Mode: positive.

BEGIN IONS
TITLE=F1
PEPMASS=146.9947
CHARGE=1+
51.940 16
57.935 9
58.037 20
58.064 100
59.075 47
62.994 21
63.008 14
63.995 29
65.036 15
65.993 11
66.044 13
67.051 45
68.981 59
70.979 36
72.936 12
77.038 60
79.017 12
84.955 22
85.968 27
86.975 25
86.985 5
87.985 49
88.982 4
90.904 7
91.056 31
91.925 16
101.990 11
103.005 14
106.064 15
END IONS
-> Reads as inorganic or metal-containing ion. This scan alone may not settle the call. (p = 0.72). RT = 1.0 min

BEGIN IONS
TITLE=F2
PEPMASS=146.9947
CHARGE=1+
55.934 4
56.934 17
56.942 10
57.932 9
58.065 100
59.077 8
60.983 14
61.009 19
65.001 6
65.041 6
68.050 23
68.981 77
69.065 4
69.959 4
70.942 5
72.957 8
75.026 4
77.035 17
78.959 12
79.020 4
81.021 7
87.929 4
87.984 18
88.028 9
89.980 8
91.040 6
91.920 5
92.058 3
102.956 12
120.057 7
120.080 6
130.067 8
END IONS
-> Reads as inorganic or metal-containing ion. This scan alone may not settle the call. (p = 0.78). RT = 0.8 min

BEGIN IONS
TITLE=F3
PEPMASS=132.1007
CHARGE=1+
50.014 3
54.947 2
55.934 12
56.942 3
56.965 2
58.064 100 C3H8N+ (loss of C3H6O2)
59.066 10
60.079 6
63.997 10
65.038 3
66.035 3
71.928 3
72.936 13
79.020 4
END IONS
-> C6H14NO2+; most likely C6H13NO2 as [M+H]+. No structure assigned. (p = 0.71). RT = 0.9 min

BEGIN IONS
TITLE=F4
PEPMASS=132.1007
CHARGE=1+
51.024 3
55.935 12
56.047 4
56.943 8
58.065 100 C3H8N+ (loss of C3H6O2)
59.071 12
60.042 4
62.022 2
63.997 3
71.930 3
72.939 5
74.917 3
88.914 3
93.054 3
END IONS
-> C6H14NO2+; most likely C6H13NO2 as [M+H]+. No structure assigned. Class: Carboxylic acids and derivatives. (p = 0.72). RT = 0.8 min

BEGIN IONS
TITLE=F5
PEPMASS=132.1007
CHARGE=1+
51.025 6
55.054 3
55.935 14
56.943 16
58.066 100 C3H8N+ (loss of C3H6O2)
59.074 15
61.010 3
62.023 3
72.937 19
77.041 3
89.036 4
END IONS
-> C6H14NO2+; most likely C6H13NO2 as [M+H]+. No structure assigned. (p = 0.72). RT = 1.0 min

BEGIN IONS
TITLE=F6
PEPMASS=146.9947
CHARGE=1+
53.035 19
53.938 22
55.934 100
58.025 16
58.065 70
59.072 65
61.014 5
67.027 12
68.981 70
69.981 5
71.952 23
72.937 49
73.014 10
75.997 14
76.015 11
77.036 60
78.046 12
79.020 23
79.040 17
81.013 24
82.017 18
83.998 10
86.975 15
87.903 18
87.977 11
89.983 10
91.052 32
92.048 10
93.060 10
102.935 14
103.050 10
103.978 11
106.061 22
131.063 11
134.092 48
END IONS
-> Reads as inorganic or metal-containing ion. This scan alone may not settle the call. (p = 0.72). RT = 1.0 min

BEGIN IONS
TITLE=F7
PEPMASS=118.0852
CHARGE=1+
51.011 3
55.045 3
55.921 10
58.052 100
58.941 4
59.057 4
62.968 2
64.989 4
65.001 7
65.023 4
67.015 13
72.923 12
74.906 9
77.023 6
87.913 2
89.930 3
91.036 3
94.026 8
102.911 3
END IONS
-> The ion is C5H12NO2+. Some main peaks are unassigned, so the spectrum may be mixed. RT = 0.9 min

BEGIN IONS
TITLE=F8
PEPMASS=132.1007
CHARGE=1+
51.940 2
54.945 2
55.934 25
55.957 3
56.049 3
56.942 18
57.930 4
58.065 100 C3H8N+ (loss of C3H6O2)
59.067 5
60.079 3
63.996 4
71.938 3
72.936 7
89.898 3
92.024 3
END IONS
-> C6H14NO2+; most likely C6H13NO2 as [M+H]+. No structure assigned. (p = 0.73). RT = 0.9 min

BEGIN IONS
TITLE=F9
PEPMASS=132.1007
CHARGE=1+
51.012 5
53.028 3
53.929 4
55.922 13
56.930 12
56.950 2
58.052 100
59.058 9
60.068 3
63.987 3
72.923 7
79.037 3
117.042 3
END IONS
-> The ion is C6H14NO2+. This scan alone may not settle the call. Some main peaks are unassigned, so the spectrum may be mixed. RT = 0.9 min

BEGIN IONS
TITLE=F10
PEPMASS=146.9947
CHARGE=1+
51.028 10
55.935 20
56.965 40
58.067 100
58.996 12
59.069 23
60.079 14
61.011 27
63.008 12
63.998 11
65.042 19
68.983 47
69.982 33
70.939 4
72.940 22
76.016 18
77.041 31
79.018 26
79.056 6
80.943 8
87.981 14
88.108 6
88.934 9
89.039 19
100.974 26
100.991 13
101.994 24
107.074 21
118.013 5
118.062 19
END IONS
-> Reads as inorganic or metal-containing ion. This scan alone may not settle the call. (p = 0.72). RT = 1.0 min

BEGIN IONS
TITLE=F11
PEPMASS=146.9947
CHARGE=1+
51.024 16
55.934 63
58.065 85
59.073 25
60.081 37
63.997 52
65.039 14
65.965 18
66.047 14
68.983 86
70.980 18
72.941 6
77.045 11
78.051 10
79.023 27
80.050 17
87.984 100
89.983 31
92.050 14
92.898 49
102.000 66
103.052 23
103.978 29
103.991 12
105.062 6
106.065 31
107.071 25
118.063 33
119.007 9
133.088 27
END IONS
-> Reads as inorganic or metal-containing ion. This scan alone may not settle the call. (p = 0.73). RT = 0.8 min

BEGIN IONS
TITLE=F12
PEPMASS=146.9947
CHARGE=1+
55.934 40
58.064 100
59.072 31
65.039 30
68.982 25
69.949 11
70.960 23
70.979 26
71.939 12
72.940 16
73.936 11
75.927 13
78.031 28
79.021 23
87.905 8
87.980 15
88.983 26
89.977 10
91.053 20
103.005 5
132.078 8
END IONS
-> Reads as inorganic or metal-containing ion. This scan alone may not settle the call. (p = 0.78). RT = 0.8 min

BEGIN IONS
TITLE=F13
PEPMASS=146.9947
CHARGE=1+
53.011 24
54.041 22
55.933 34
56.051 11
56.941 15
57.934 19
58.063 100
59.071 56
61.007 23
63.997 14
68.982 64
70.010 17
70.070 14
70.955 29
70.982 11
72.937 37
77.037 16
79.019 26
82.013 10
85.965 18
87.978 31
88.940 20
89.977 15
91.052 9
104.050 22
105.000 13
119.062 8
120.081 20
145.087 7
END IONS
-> Reads as inorganic or metal-containing ion. This scan alone may not settle the call. (p = 0.69). RT = 0.9 min

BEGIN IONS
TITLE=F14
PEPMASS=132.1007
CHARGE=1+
51.022 10 C4H3+ (loss of C2H11NO2)
55.935 14
56.049 6 C3H6N+ (loss of C3H8O2)
56.964 4
57.046 4
58.066 100 C3H8N+ (loss of C3H6O2)
59.071 5
63.008 6
65.041 3
70.939 4
71.047 7
72.937 6
73.030 10
75.929 2
76.935 3
77.036 11
78.038 3
91.040 3
106.068 2
END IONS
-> The ion is C6H14NO2+. This scan alone may not settle the call. (p = 0.98). RT = 0.9 min

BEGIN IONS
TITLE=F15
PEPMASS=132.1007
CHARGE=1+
53.038 5 C4H5+ (loss of C2H9NO2)
55.019 3
55.934 20
56.942 3
58.065 100 C3H8N+ (loss of C3H6O2)
59.068 9
59.074 6
61.008 3
62.016 6
63.997 5
72.082 4
72.937 11
78.036 4
79.020 4
87.901 3
END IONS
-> C6H14NO2+; most likely C6H13NO2 as [M+H]+. No structure assigned. (p = 0.71). RT = 0.8 min

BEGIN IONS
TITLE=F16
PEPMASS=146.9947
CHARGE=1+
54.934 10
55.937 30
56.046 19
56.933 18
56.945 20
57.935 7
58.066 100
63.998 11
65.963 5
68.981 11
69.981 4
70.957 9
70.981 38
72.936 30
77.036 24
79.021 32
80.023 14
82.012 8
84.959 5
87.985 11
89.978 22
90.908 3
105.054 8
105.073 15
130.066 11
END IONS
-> Reads as inorganic or metal-containing ion. This scan alone may not settle the call. (p = 0.76). RT = 0.9 min

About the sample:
Study organism: Marine sponges, algae and tunicates
Study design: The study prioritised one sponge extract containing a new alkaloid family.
Material: marine sponge n-BuOH extract
Method: UPLC-QTOF MS/MS, Agilent 6545
Extract: n-BuOH partition of EtOH extract
Data set: Marine Specimens Lab
